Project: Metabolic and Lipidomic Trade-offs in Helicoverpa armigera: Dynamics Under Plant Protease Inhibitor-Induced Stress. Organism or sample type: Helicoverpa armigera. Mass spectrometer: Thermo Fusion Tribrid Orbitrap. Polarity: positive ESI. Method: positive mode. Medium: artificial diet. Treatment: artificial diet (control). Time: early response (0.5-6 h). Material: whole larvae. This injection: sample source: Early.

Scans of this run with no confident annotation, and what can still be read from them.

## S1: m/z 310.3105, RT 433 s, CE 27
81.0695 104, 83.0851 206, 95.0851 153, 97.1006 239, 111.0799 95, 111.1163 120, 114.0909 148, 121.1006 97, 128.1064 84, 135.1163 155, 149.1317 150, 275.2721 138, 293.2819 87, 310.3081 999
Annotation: Likely formula C20H39NO ([M+H]+, ion C20H40NO+).
Peaks:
- 81.0695 C6H9+
- 83.0851 C6H11+
- 95.0851 C7H11+
- 97.1006 C7H13+
- 111.0799 C7H11O+
- 111.1163 C8H15+
- 114.0909 C6H12NO+
- 121.1006 C9H13+
- 128.1064 C7H14NO+
- 135.1163 C10H15+
- 149.1317 C11H17+
- 275.2721 C20H35+ loss of H2O + NH3
- 293.2819 C20H37O+ loss of NH3
- 310.3081 precursor

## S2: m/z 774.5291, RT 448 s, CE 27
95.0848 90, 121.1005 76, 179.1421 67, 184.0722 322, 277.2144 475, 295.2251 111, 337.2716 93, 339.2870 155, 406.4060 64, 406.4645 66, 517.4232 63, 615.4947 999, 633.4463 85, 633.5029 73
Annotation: Best ion formula, uncertain: C41H77NO10P+.
Peaks:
- 95.0848 C7H11+
- 121.1005 C9H13+
- 179.1421 C12H19O+
- 184.0722 C5H15NO4P+
- 277.2144 C18H29O2+
- 295.2251 C18H31O3+
- 337.2716 C21H37O3+
- 339.2870 C21H39O3+
- 517.4232 C33H57O4+
- 615.4947 C39H67O5+
- 633.4463 C34H66O8P+
- 633.5029 C39H69O6+

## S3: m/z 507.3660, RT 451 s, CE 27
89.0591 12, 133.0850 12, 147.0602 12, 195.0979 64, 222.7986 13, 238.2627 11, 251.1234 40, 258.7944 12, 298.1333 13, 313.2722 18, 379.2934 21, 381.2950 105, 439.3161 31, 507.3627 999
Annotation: Best ion formula, uncertain: C28H52NaO6+.
Peaks:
- 195.0979 C9H16NaO3+
- 251.1234 C12H20NaO4+
- 313.2722 C19H37O3+
- 381.2950 C21H42NaO4+
- 507.3627 precursor

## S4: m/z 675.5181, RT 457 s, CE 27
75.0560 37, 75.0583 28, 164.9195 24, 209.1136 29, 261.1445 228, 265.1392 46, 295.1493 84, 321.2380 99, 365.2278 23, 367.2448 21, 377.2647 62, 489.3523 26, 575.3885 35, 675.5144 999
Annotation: Best ion formula, uncertain: C39H72NaO7+.
Peaks:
- 209.1136 C10H18NaO3+
- 261.1445 C14H22NaO3+
- 265.1392 C13H22NaO4+
- 295.1493 C14H24NaO5+
- 321.2380 C18H34NaO3+
- 365.2278 C19H34NaO5+
- 367.2448 C21H35O5+
- 377.2647 C21H38NaO4+
- 489.3523 C28H50NaO5+
- 575.3885 C32H56NaO7+
- 675.5144 precursor

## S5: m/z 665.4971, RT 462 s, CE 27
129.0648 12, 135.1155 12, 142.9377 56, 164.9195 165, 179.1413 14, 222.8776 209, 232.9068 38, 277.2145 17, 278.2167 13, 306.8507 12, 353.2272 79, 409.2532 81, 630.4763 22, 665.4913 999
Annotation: Composition C37H70NaO8+; not identified further. Another ion of the same compound would help confirm this.

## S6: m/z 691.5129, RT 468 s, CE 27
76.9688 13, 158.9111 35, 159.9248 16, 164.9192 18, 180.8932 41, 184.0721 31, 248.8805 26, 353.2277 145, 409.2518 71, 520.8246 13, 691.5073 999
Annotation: Best ion formula, uncertain: C39H72NaO8+. Another ion of the same compound would help confirm this.

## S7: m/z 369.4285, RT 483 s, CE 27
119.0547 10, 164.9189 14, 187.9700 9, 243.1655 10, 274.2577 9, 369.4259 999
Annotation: Best ion formula, uncertain: C25H54N+. What was isolated is the M+1 isotope of that ion.

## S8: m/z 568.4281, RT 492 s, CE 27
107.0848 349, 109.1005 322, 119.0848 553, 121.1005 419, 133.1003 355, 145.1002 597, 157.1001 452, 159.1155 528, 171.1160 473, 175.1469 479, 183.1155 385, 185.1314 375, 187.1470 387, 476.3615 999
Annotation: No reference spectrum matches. Ranked ion formulas (unconfirmed): C36H59NO2P+ (100% of fragment height). Fragments with one fitting formula: 171.1160 C13H15+, 159.1155 C12H15+, 157.1001 C12H13+, 145.1002 C11H13+, 133.1003 C10H13+, 121.1005 C9H13+, 119.0848 C9H11+, 109.1005 C8H13+, 107.0848 C8H11+.

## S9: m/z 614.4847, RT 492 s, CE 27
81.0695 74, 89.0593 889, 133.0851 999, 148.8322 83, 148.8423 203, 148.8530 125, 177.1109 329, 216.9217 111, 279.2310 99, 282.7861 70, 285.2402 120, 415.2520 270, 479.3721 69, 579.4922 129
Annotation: Best ion formula, uncertain: C31H68NO10+.
Ranked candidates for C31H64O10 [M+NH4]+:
- CCCCCCCCCCCCCOCCOCCOCCOCCOCCOCCOCCOCCOCCO (15%)
- something else (85%)
Peaks:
- 81.0695 C6H9+
- 89.0593 C4H9O2+
- 133.0851 C6H13O3+
- 177.1109 C8H17O4+
- 279.2310 C18H31O2+
- 285.2402 C17H33O3+
- 415.2520 C18H39O10+

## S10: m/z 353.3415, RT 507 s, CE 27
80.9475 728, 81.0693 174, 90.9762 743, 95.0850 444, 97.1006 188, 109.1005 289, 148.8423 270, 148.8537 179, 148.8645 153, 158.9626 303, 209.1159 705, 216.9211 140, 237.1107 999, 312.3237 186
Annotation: Best ion formula, uncertain: C23H45O2+. This spectrum alone may not be enough to confirm it. Some main peaks are unassigned, so the spectrum may be mixed.

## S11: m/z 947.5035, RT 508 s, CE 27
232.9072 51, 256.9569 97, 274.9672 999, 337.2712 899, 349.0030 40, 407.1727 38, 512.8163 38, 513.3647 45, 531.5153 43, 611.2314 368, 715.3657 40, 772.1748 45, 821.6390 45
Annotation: [M+Na]+ of C45H82O15P2; a weak lead is CCCCCC=CCC=CCCCCCCCC(=O)OCC(O)COP(=O)(O)OCC(O)COP(=O)(O)OCC(O)COC(=O)CCCCCCCC=CCC=CCCCCC or something close to it.
Ranked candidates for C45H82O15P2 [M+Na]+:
- CCCCCC=CCC=CCCCCCCCC(=O)OCC(O)COP(=O)(O)OCC(O)COP(=O)(O)OCC(O)COC(=O)CCCCCCCC=CCC=CCCCCC (65%)
- something else (35%)
Peaks:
- 256.9569 C3H8NaO8P2+
- 274.9672 C3H10NaO9P2+
- 337.2712 C21H37O3+
- 513.3647 C27H55NaO5P+
- 611.2314 C24H46NaO12P2+

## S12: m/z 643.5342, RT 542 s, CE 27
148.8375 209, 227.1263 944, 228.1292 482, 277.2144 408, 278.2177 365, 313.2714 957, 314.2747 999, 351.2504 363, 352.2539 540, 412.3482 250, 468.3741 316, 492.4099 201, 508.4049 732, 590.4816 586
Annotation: Composition C37H72NO7+; not identified further. What was isolated is the M+1 isotope of that ion.

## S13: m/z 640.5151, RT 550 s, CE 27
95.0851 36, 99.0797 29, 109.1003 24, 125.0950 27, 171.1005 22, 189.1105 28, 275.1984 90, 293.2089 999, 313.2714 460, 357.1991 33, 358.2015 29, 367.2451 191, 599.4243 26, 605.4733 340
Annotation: Likely formula C37H66O7 ([M+NH4]+, ion C37H70NO7+). Class: Glycerolipids.
Peaks:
- 275.1984 C18H27O2+
- 293.2089 C18H29O3+
- 313.2714 C19H37O3+
- 367.2451 C21H35O5+
- 605.4733 C37H65O6+ loss of H2O + NH3

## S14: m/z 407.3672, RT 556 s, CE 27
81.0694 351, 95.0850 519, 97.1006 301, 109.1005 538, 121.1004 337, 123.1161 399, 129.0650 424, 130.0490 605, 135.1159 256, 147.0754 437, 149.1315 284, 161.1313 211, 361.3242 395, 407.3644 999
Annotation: Composition C30H47+; not identified further. This scan alone may not settle the call. The spectrum may be mixed.
Peaks:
- 81.0694 C6H9+
- 95.0850 C7H11+
- 97.1006 C7H13+
- 109.1005 C8H13+
- 121.1004 C9H13+
- 123.1161 C9H15+
- 135.1159 C10H15+
- 149.1315 C11H17+
- 161.1313 C12H17+
- 407.3644 precursor

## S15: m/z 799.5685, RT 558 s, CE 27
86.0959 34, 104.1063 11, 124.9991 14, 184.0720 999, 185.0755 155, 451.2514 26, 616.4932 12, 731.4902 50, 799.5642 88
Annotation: [M+H]+ of PC 36:4;O, C44H80NO9P. What was isolated is the M+1 isotope of that ion.

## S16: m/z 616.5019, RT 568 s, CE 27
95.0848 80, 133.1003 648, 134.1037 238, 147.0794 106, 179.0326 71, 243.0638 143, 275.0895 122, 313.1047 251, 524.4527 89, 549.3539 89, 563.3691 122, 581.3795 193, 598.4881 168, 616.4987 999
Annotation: Best ion formula, uncertain: C39H67O5+. What was isolated is the M+1 isotope of that ion. The spectrum may be mixed.

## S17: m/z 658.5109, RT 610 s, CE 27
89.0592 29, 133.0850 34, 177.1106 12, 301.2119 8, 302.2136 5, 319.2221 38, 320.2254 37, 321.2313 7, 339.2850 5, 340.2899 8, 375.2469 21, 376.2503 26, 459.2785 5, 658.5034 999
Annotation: Best ion formula, uncertain: C39H70NaO6+.

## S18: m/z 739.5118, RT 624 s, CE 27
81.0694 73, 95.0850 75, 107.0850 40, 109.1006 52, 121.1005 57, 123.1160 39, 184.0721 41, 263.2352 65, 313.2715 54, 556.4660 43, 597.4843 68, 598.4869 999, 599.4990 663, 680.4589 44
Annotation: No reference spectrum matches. Ranked ion formulas (unconfirmed): C40H71N2O10+ (94% of fragment height). Losses from the precursor: C2H8NO4P to 598.4869. Fragments with one fitting formula: 121.1005 C9H13+, 109.1006 C8H13+, 95.0850 C7H11+, 81.0694 C6H9+.

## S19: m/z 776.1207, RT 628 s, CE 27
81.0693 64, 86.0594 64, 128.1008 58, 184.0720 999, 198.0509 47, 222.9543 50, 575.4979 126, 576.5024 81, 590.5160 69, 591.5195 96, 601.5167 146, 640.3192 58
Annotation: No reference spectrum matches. Formula: undetermined. Fragments with one fitting formula: 86.0594 C4H8NO+, 81.0693 C6H9+.

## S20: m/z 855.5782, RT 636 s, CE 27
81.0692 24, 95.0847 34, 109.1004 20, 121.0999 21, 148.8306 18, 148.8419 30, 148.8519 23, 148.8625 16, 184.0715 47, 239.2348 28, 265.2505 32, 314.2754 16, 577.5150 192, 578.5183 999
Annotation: Composition C43H85NO13P+; not identified further. What was isolated is the M+1 isotope of that ion.

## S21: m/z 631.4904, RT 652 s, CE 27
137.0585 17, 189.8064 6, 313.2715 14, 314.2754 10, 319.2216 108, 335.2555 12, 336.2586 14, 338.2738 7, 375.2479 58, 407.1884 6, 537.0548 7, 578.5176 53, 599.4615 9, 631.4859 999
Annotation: Best ion formula, uncertain: C37H68NaO6+.
Peaks:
- 137.0585 C8H9O2+
- 313.2715 C19H37O3+
- 319.2216 C18H32NaO3+
- 335.2555 C21H35O3+
- 375.2479 C21H36NaO4+
- 599.4615 C36H64NaO5+ loss of CH4O
- 631.4859 precursor

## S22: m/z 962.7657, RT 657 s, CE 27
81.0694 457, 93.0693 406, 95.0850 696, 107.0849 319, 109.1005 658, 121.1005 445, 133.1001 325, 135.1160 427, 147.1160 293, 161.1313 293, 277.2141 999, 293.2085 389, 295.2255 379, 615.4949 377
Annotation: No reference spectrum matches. Formula: undetermined. Fragments with one fitting formula: 161.1313 C12H17+, 147.1160 C11H15+, 135.1160 C10H15+, 133.1001 C10H13+, 121.1005 C9H13+, 109.1005 C8H13+, 107.0849 C8H11+, 95.0850 C7H11+, 93.0693 C7H9+, 81.0694 C6H9+.

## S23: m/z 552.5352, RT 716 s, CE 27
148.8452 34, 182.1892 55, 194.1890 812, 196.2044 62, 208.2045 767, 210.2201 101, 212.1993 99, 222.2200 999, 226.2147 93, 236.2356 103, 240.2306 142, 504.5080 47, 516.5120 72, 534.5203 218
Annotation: Likely formula C35H69NO3 ([M+H]+, ion C35H70NO3+). Class: Sphingolipids.
Peaks:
- 182.1892 C12H24N+
- 194.1890 C13H24N+
- 196.2044 C13H26N+
- 208.2045 C14H26N+
- 210.2201 C14H28N+
- 212.1993 C13H26NO+
- 222.2200 C15H28N+
- 226.2147 C14H28NO+
- 236.2356 C16H30N+
- 240.2306 C15H30NO+
- 516.5120 C35H66NO+ loss of 2 H2O
- 534.5203 C35H68NO2+ loss of H2O

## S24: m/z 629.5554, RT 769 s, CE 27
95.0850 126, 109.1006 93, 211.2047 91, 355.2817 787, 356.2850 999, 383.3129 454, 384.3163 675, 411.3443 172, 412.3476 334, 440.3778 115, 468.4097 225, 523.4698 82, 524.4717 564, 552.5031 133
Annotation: Composition C37H74NO6+; not identified further. What was isolated is the M+1 isotope of that ion.

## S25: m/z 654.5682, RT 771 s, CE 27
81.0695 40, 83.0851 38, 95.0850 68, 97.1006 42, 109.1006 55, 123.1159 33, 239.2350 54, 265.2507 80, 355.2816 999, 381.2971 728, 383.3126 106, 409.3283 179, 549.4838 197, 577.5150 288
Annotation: Best ion formula, uncertain: C39H76NO6+.
Peaks:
- 95.0850 C7H11+
- 97.1006 C7H13+
- 109.1006 C8H13+
- 239.2350 C16H31O+
- 265.2507 C18H33O+
- 355.2816 C21H39O4+
- 381.2971 C23H41O4+
- 383.3126 C23H43O4+
- 409.3283 C25H45O4+
- 549.4838 C35H65O4+
- 577.5150 C37H69O4+ loss of C2H7NO2

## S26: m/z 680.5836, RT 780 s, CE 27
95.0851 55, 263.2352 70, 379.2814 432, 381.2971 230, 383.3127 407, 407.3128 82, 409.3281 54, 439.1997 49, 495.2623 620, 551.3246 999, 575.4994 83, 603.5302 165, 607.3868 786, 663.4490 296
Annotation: Composition C41H78NO6+; not identified further. Some main peaks are unassigned, so the spectrum may be mixed.

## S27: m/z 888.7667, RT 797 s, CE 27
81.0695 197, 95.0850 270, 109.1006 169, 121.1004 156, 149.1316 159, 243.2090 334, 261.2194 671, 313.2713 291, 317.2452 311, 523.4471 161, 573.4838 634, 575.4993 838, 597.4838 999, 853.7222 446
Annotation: Composition C55H102NO7+; not identified further. Class: Glycerolipids.
Peaks:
- 81.0695 C6H9+
- 95.0850 C7H11+
- 109.1006 C8H13+
- 121.1004 C9H13+
- 149.1316 C11H17+
- 243.2090 C18H27+
- 261.2194 C18H29O+
- 313.2713 C19H37O3+
- 317.2452 C21H33O2+
- 573.4838 C37H65O4+
- 575.4993 C37H67O4+
- 853.7222 C55H97O6+ loss of H2O + NH3

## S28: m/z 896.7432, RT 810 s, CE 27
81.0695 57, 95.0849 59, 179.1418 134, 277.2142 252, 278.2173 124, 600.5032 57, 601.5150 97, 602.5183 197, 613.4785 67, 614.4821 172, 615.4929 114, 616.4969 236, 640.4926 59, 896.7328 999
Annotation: Best ion formula, uncertain: C55H100NaO7+.

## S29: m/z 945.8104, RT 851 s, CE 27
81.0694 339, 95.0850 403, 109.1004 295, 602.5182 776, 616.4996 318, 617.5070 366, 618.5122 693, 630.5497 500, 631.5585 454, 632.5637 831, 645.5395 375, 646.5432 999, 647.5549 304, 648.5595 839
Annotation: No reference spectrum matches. Formula: undetermined. Fragments with one fitting formula: 109.1004 C8H13+, 95.0850 C7H11+, 81.0694 C6H9+.
